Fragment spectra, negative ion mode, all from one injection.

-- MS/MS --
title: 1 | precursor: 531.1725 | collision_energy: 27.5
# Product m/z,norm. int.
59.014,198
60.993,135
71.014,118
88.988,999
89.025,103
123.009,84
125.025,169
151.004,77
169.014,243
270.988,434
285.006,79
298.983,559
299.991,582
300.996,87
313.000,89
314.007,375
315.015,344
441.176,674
Low-mass fragments fit 125.025 C6H5O3-, 89.025 C3H5O3-, 71.014 C3H3O2-, 59.014 C2H3O2-.

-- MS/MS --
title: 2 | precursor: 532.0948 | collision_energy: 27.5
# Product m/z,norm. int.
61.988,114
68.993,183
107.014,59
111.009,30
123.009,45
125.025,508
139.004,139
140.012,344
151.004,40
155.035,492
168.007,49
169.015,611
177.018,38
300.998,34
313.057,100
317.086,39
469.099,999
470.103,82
Low-mass fragments fit 155.035 C7H7O4-, 125.025 C6H5O3-.

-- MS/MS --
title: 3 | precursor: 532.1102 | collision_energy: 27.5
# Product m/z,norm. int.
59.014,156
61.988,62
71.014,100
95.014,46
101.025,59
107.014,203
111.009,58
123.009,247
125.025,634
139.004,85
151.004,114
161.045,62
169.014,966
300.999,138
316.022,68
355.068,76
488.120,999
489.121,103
Candidate ion formulas, none certain: C24H22NO13-, score 0.88. The first would be C24H23NO13 as [M-H]-. Mass differences fit CO2 to 488.120. Low-mass fragments fit 125.025 C6H5O3-, 111.009 C5H3O3-, 101.025 C4H5O3-, 71.014 C3H3O2-, 59.014 C2H3O2-.

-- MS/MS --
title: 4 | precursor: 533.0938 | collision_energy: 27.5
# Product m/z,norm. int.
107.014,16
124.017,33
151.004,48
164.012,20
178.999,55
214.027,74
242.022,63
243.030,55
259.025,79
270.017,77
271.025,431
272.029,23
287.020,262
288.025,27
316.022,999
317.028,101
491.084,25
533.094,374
Tentatively CC(=O)OCC1OC(Oc2c(-c3cc(O)c(O)c(O)c3)oc3cc(O)cc(O)c3c2=O)C(O)C1OC(C)=O or a related isomer (C24H22O14, [M-H]-). Estimated probability 0.52.

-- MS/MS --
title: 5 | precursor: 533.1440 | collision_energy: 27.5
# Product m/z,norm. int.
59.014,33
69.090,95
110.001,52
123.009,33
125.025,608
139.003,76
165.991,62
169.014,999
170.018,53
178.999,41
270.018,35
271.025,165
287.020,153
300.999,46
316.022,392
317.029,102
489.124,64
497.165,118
Peaks explained: 169.014 C7H5O5-, 125.025 C6H5O3-. Best ion formula, uncertain: C23H30ClO12-. Estimated probability 0.59.
Chance of each structure for C23H30O12 [M+Cl]-: cypellocarpin A, CC(C)(O)C1CC=C(C(=O)OCC2OC(Oc3cc(C(=O)O)cc(O)c3O)C(O)C(O)C2O)CC1, p=0.10; Eucalmaidin B, CC(C)(O)C1CC=C(C(=O)OCC2OC(Oc3c(O)cc(C(=O)O)cc3O)C(O)C(O)C2O)CC1, p=0.06; Eucaglobulin, CC(C)(O)C1CC=C(C(=O)OCC2OC(OC(=O)c3cc(O)c(O)c(O)c3)C(O)C(O)C2O)CC1, p=0.04; not listed, p=0.80

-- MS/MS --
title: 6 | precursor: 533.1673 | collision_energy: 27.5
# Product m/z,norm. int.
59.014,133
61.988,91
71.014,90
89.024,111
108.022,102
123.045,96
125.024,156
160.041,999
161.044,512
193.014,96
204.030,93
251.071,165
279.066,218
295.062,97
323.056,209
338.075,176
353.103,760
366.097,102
Best ion formula, uncertain: C26H29O12-. Estimated probability 0.79.

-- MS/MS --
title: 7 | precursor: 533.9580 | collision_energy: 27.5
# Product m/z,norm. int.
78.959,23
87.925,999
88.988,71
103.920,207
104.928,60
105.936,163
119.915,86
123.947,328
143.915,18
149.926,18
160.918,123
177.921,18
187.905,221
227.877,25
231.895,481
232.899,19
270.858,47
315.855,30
Reads as inorganic or metal-containing ion. Estimated probability 0.65.

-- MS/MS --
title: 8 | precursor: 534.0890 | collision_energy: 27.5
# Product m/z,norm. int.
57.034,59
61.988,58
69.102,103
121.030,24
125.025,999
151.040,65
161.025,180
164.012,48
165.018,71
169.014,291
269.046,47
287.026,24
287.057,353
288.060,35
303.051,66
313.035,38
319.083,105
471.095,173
Best ion formula, uncertain: C23H20NO14-. Estimated probability 0.60.

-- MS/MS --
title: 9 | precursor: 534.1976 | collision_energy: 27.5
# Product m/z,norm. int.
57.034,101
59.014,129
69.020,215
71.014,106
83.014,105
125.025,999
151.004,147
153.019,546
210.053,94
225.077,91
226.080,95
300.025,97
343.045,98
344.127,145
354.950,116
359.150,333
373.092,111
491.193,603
Mass differences fit HNCO to 491.193. Low-mass fragments fit 125.025 C6H5O3-, 83.014 C4H3O2-, 71.014 C3H3O2-, 59.014 C2H3O2-, 57.034 C3H5O-.

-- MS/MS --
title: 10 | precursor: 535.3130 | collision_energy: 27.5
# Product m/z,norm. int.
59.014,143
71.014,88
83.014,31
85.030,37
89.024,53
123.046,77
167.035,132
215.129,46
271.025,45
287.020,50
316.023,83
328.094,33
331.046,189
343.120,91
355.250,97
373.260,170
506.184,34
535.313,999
Best ion formula, uncertain: C26H47O11-. Estimated probability 0.82.

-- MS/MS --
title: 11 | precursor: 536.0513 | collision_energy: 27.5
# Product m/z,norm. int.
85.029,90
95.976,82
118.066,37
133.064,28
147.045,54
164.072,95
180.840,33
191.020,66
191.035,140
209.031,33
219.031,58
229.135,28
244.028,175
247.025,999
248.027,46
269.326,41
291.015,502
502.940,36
Candidate ion formulas, none certain: C22H18NO13S-, score 0.13. Low-mass fragments fit 85.029 C4H5O2-.

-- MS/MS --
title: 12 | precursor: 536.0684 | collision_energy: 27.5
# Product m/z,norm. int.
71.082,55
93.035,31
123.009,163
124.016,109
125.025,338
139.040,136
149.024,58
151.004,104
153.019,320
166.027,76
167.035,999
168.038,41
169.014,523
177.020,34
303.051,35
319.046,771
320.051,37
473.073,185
Low-mass fragments fit 149.024 C8H5O3-, 139.040 C7H7O3-, 125.025 C6H5O3-.

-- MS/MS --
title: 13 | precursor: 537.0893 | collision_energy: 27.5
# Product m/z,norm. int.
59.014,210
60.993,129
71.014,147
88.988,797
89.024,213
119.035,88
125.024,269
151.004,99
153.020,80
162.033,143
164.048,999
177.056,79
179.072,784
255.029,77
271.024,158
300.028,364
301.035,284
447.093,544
Tentatively Quercetin-3-O-glucuronide, O=C(O)C1OC(Oc2c(-c3ccc(O)c(O)c3)oc3cc(O)cc(O)c3c2=O)C(O)C(O)C1O or a related isomer (C21H18O13, [M+CH3COO]-). Estimated probability 0.56.

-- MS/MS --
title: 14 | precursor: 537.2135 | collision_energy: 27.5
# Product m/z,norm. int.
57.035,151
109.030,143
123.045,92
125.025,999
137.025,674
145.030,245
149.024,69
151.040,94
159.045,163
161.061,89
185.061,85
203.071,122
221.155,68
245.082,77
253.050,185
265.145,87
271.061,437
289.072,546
Best ion formula, uncertain: C30H33O9-. Estimated probability 0.57.

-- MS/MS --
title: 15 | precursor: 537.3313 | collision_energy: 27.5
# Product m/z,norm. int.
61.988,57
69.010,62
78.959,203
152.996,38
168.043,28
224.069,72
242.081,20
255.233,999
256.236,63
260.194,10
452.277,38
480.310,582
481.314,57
Ion C25H50N2O8P-, likely [M-H]- of C25H51N2O8P; structure open. Estimated probability 0.83.
Chance of each structure for C25H51N2O8P [M-H]-: CCCCCCCCCCCCCCCC(=O)OCC(COP(=O)(O)OCCN(C)C)OC(=O)NC (in silico), p=0.15; not listed, p=0.85

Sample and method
Study organism: Persicaria chinensis
MS platform: Q Exactive
Title: Reference metabolome of Persicaria chinensis, several tissues, redundant spectra removed
